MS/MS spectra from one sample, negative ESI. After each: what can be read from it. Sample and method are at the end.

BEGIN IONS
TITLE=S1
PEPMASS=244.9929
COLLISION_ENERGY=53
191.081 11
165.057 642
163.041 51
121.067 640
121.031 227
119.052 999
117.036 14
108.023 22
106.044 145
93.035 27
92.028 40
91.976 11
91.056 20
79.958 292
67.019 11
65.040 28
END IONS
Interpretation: Ion C9H7O6S-, likely [M-H]- of C9H8O6S; structure open. What was isolated is the M+2 isotope of that ion. The spectrum may be mixed. Observed at 200 s.

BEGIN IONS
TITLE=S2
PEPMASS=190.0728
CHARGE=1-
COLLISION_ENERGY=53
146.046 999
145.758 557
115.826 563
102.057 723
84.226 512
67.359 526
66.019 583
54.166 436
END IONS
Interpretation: Best ion formula, uncertain: C8H8N5O-. A better scan would help confirm this. Some main peaks are unassigned, so the spectrum may be mixed. Observed at 184 s.

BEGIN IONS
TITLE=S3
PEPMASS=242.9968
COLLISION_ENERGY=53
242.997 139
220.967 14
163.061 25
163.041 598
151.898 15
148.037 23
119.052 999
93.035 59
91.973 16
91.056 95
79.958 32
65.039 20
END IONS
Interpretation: Ion C9H7O6S-, likely [M-H]- of C9H8O6S; structure open. Observed at 190 s.

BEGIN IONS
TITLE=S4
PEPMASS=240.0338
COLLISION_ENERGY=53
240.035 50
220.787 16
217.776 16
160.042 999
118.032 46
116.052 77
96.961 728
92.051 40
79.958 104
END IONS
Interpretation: Best ion formula, uncertain: C10H10NO4S-. A better scan would help confirm this. The spectrum may be mixed. Observed at 184 s.
Peaks: 92.051 C6H6N- loss of C4H4O4S; 96.961 HO4S- loss of C10H9N; 116.052 C8H6N- loss of C2H4O4S; 160.042 C9H6NO2- loss of CH4O2S; 240.035 C10H10NO4S- precursor

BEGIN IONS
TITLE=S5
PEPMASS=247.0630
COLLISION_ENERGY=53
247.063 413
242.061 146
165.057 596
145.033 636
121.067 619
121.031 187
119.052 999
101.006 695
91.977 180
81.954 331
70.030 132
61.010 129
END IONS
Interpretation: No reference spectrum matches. Formula: undetermined. Neutral losses: C6H10O4 to 101.006. The spectrum may be mixed. Observed at 188 s.

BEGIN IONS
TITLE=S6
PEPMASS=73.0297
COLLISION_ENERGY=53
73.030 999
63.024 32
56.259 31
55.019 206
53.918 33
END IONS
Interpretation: Best ion formula, uncertain: C3H5O2-. Observed at 187 s.
Possible structures for C3H6O2 [M-H]- (probability): propionate, CCC(=O)O 0.41; something else 0.59
Peaks: 55.019 C3H3O- loss of H2O; 73.030 C3H5O2- precursor

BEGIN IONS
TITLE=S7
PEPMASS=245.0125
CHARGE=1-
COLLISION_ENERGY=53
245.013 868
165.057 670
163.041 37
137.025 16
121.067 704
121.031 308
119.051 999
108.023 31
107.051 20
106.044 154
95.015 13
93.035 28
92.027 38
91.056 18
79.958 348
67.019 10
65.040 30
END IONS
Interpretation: Likely 3-(3-Hydroxyphenyl)propionic acid sulfate, O=C(O)CCc1cccc(OS(=O)(=O)O)c1 (C9H10O6S, [M-H]-). Likely class: Phenylpropanoic acids. Observed at 196 s.
Possible structures for C9H10O6S [M-H]- (probability): 3-(3-Hydroxyphenyl)propionic acid sulfate, O=C(O)CCc1cccc(OS(=O)(=O)O)c1 0.83; something else 0.17
Peaks: 106.044 C7H6O-•; 119.051 C8H7O- loss of CH2O5S; 121.031 C7H5O2- loss of C2H4O4S; 121.067 C8H9O- loss of CO5S; 165.057 C9H9O3- (*Oc1cccc(CCC(=O)O)c1); 245.013 C9H9O6S- precursor

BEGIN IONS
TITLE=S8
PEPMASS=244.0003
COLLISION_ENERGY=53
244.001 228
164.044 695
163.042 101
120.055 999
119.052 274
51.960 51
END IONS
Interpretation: Best ion formula, uncertain: C9H7O6S-. What was isolated is the M+1 isotope of that ion. Observed at 200 s.

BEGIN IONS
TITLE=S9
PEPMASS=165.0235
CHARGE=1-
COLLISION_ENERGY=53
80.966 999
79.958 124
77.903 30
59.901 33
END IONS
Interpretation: Reads as inorganic or metal-containing ion. Observed at 183 s.

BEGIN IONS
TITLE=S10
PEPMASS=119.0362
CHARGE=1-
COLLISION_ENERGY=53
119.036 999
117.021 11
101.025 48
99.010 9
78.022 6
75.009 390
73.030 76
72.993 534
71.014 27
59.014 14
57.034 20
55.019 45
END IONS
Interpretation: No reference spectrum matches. Formula: undetermined. Observed at 200 s.

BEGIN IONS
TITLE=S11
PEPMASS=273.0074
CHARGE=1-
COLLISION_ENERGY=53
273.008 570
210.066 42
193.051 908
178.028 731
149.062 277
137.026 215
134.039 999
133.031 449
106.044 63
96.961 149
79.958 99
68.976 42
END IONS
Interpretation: Tentatively ferulic acid 4-sulfate, COc1cc(C=CC(=O)O)ccc1OS(=O)(=O)O (C10H10O7S, [M-H]-). Likely class: Cinnamic acids and derivatives. Observed at 187 s.
Possible structures for C10H10O7S [M-H]- (probability): ferulic acid 4-sulfate, COc1cc(C=CC(=O)O)ccc1OS(=O)(=O)O 0.56; Isoferulic acid 3-sulfate, COc1ccc(C=CC(=O)O)cc1OS(=O)(=O)O 0.09; something else 0.35
Peaks: 96.961 HO4S- loss of C10H8O3; 134.039 C8H6O2-•; 149.062 C9H9O2- loss of CO5S; 178.028 C9H6O4-•; 193.051 C10H9O4- loss of SO3; 273.008 C10H9O7S- precursor

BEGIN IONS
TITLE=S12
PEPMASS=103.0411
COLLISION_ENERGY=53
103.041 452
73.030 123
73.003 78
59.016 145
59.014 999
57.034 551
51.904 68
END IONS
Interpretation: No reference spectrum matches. Formula: undetermined. The spectrum may be mixed. Observed at 187 s.

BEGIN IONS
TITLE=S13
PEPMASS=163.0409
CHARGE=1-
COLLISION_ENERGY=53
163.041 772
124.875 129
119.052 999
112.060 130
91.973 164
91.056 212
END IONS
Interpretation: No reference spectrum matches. Formula: undetermined. Neutral losses: CO2 to 119.052. Observed at 200 s.

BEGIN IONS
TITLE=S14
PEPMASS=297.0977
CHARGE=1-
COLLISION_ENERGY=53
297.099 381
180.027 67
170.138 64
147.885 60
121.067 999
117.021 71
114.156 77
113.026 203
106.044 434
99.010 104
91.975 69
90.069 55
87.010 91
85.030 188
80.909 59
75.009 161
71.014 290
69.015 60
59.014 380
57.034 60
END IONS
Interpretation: Ion C14H17O7-, likely [M-H]- of C14H18O7; structure open. Likely class: Organooxygen compounds. Observed at 193 s.
Possible structures for C14H18O7 [M-H]- (probability): 4-ethylphenol glucuronide, CCc1ccc(OC2OC(C(=O)O)C(O)C(O)C2O)cc1 0.17; 6-(3-ethylphenoxy)-3,4,5-trihydroxyoxane-2-carboxylic acid, CCc1cccc(OC2OC(C(=O)O)C(O)C(O)C2O)c1 0.05; CCc1ccccc1OC1OC(C(=O)O)C(O)C(O)C1O (in silico) 0.03; something else 0.75
Peaks: 57.034 C3H5O-; 59.014 C2H3O2-; 71.014 C3H3O2-; 75.009 C2H3O3-; 85.030 C4H5O2-; 87.010 C3H3O3-; 99.010 C4H3O3- loss of C10H14O4; 106.044 C7H6O-•; 297.099 C14H17O7- precursor

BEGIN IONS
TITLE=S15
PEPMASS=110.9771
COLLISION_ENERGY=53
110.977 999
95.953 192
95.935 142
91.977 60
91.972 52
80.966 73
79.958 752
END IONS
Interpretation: Reads as inorganic or metal-containing ion. Observed at 190 s.

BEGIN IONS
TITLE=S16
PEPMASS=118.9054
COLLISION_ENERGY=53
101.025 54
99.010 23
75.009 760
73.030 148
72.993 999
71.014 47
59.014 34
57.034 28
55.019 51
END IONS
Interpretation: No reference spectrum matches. Formula: undetermined. The spectrum may be mixed. Observed at 197 s.

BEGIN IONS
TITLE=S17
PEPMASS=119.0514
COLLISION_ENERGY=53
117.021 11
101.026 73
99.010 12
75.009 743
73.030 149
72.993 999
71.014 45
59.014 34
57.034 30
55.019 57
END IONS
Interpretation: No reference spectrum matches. Formula: undetermined. The spectrum may be mixed. Observed at 197 s.

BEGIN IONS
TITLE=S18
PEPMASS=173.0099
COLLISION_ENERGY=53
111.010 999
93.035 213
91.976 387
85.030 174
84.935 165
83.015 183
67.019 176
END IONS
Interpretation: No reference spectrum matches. Formula: undetermined. Observed at 184 s.

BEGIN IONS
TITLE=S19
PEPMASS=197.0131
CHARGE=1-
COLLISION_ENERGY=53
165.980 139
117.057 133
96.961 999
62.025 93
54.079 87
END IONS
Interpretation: Reads as inorganic or metal-containing ion. A better scan would help confirm this. Observed at 187 s.

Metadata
Sample origin: Rattus norvegicus
Instrument: Thermo Q Exactive Orbitrap
Time: 3 weeks treatment
Health: control (group housed)
Material: serum
Treatment: fluoxetine
Dose: 15 mg/kg/day
Run details: group: Control
Data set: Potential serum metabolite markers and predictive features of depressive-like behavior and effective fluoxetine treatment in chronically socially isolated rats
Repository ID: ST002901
